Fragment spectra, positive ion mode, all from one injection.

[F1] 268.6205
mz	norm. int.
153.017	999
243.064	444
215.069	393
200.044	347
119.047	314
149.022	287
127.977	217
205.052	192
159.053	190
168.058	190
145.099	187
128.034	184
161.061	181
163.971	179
Not annotated. Elutes at 5.7 min.

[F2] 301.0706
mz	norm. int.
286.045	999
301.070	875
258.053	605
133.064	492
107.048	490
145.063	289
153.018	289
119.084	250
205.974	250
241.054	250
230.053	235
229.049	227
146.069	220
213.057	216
Ion formula C16H13O6+; adduct and structure open. Elutes at 5.8 min.

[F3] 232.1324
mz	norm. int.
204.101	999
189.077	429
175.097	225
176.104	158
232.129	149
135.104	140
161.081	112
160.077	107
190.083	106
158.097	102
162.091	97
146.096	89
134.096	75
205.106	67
Best ion formula, uncertain: C14H18NO2+. The call may need more than this one scan. Elutes at 5.9 min.
Fragment ions: 134.096 = C9H12N+ (loss of C5H6O2); 135.104 = C9H13N+•; 146.096 = C10H12N+ (loss of C4H6O2); 158.097 = C11H12N+ (loss of C3H6O2); 162.091 = C10H12NO+ (loss of C4H6O); 189.077 = C11H11NO2+•; 204.101 = C12H14NO2+ (loss of C2H4)
Structure candidates for C14H17NO2 [M+H]+, most likely first: 6-ethoxy-2,2,4-trimethylquinolin-8-one, CCOC1=CC(=O)C2=NC(C)(C)C=C(C)C2=C1 12%; none of these 88%

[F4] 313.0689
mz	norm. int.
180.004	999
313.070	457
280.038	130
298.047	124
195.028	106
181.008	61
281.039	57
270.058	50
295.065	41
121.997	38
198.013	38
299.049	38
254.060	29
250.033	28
Ion formula C17H13O6+; adduct and structure open. A better scan would help confirm this. Elutes at 6.0 min.
Fragment ions: 195.028 = C9H7O5+; 298.047 = C16H10O6+•; 313.070 = precursor
Structure candidates for C17H12O6 [M+H]+, most likely first: Betavulgarin, COc1c2c(cc3occ(-c4ccccc4O)c(=O)c13)OCO2 24%; Irisone A, COc1ccccc1-c1coc2cc3c(c(O)c2c1=O)OCO3 9%; COc1c2c(cc3c(=O)c(-c4ccc(O)cc4)coc13)OCO2 5%; Irisolone, COc1c2c(cc3occ(-c4ccc(O)cc4)c(=O)c13)OCO2 3%; none of these 59%

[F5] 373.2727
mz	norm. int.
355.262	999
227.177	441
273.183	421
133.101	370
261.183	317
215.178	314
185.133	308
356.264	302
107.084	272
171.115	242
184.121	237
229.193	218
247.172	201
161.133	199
Ion formula C24H37O3+; adduct and structure open. Elutes at 6.0 min.

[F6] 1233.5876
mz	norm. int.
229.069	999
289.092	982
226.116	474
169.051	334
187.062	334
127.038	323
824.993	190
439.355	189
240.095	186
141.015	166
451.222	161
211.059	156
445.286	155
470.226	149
C59H93O27+; most likely C59H92O27 as [M+H]+. No structure assigned. A better scan would help confirm this. Elutes at 6.0 min.
Fragment ions: 127.038 = C6H7O3+; 211.059 = C10H11O5+; 229.069 = C10H13O6+; 289.092 = C12H17O8+; 439.355 = C30H47O2+; 445.286 = C34H37+; 470.226 = C27H34O7+•
Structure candidates for C59H92O27 [M+H]+, most likely first: CC(=O)OCC1OC(OC2C(O)COC(OC3C(O)C(C)(C)CC4C5=CCC6C7(C)CCC(OC8OC(C(=O)O)C(O)C(O)C8OC8OC(CO)C(O)C(O)C8O)C(C)(CO)C7CCC6(C)C5(C)CCC43C)C2O)C(O)C(OC(C)=O)C1OC(C)=O (in silico) 9%; CC(=O)OCC1OC(OC2C(O)COC(OC3C(O)C(C)(C)CC4C5=CCC6C7(C)CCC(OC8OC(C(=O)O)C(O)C(O)C8OC8OC(CO)C(O)C(O)C8O)C(C)(CO)C7CCC6(C)C5(C)CCC43C)C2O)C(OC(C)=O)C(OC(C)=O)C1O (in silico) 4%; none of these 87%

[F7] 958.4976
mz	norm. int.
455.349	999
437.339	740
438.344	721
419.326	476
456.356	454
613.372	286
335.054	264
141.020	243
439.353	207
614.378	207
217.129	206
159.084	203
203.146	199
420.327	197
Best ion formula, uncertain: C47H76NO19+. Elutes at 6.1 min.

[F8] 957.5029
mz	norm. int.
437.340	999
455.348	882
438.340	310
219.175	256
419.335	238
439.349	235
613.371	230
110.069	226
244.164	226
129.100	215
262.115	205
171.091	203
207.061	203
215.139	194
Best ion formula, uncertain: C48H77O19+. A better scan would help confirm this. Some main peaks are unassigned, so the spectrum may be mixed. Elutes at 6.1 min.

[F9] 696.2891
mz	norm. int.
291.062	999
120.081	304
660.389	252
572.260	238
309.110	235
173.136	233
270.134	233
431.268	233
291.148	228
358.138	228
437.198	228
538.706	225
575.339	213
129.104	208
Small ions: 120.081 C8H10N+. Often a marker: 120.081 (phenylalanine immonium); isomers are possible. Elutes at 6.2 min.

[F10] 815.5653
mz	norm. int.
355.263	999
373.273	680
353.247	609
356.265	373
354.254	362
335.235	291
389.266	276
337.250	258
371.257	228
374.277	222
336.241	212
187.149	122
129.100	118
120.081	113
Small ions: 120.081 C8H10N+. Elutes at 6.3 min.

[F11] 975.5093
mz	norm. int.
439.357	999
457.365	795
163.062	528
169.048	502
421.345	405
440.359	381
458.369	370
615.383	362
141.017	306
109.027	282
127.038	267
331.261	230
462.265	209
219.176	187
Unassigned. Elutes at 6.4 min.

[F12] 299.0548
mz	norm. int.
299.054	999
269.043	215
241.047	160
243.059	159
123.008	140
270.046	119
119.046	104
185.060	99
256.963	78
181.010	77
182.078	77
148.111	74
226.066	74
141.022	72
Best ion formula, uncertain: C16H11O6+. Elutes at 6.5 min.

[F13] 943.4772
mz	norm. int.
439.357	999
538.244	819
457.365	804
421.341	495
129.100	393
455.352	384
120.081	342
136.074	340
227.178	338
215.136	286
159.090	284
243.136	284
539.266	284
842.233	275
Not annotated. Elutes at 6.6 min.

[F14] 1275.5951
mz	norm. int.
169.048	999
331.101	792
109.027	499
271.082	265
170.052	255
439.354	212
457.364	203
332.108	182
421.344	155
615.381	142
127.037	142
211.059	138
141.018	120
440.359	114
[M+H]+ of C61H94O28; probably Soyasaponin Af, CC(=O)OCC1OC(OC2C(O)COC(OC3C(O)C(C)(C)CC4C5=CCC6C7(C)CCC(OC8OC(C(=O)O)C(O)C(O)C8OC8OC(CO)C(O)C(O)C8O)C(C)(CO)C7CCC6(C)C5(C)CCC43C)C2O)C(OC(C)=O)C(OC(C)=O)C1OC(C)=O or a near isomer. Likely class: Organooxygen compounds. Elutes at 6.6 min.
Fragment ions: 141.018 = C6H5O4+; 169.048 = C8H9O4+; 211.059 = C10H11O5+; 331.101 = C14H19O9+; 332.108 = C14H20O9+•; 421.344 = C30H45O+; 439.354 = C30H47O2+; 457.364 = C30H49O3+
Structure candidates for C61H94O28 [M+H]+, most likely first: Soyasaponin Af, CC(=O)OCC1OC(OC2C(O)COC(OC3C(O)C(C)(C)CC4C5=CCC6C7(C)CCC(OC8OC(C(=O)O)C(O)C(O)C8OC8OC(CO)C(O)C(O)C8O)C(C)(CO)C7CCC6(C)C5(C)CCC43C)C2O)C(OC(C)=O)C(OC(C)=O)C1OC(C)=O 75%; none of these 25%

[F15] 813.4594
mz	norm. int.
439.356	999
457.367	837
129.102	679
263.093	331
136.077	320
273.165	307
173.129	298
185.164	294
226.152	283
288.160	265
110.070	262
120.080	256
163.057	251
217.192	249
Small ions: 120.080 C8H10N+, 110.070 C5H8N3+. Often a marker: 120.080 (phenylalanine immonium), 110.070 (histidine immonium); isomers are possible. Elutes at 6.7 min.

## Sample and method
MS platform: maXis
Preparation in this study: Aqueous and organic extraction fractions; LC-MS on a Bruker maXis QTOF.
Run details: run type: pooled QC
Project: Mouse dataset
